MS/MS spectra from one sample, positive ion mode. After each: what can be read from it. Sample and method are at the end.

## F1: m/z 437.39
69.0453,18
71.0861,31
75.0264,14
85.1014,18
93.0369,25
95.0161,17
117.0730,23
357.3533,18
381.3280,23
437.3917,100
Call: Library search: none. No confident formula. Small ions: 85.1014 C6H13+, 71.0861 C5H11+, 69.0453 C3H5N2+. RT = 18.0 min

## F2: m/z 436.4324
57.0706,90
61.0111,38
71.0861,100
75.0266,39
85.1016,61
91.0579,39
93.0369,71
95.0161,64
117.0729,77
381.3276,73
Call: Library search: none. No confident formula. Small ions: 85.1016 C6H13+, 71.0861 C5H11+, 57.0706 C4H9+. RT = 18.0 min

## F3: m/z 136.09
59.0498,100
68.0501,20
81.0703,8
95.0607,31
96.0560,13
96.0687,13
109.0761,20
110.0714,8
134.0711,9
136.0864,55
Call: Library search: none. No confident formula. Small ions: 81.0703 C6H9+. RT = 18.0 min

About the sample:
Organism: Streptomyces griseoflavus
Instrument: Q Exactive
Preparation in this study: LC-purified hormaomycin analysed on a Q Exactive mass spectrometer.
Sample metadata: strain: W384; method: Q Exactive; run type: standard; material: hormaomycin (LC purified)
Data set: hormaomycin (Streptomyces griseoflavus W384)
Repository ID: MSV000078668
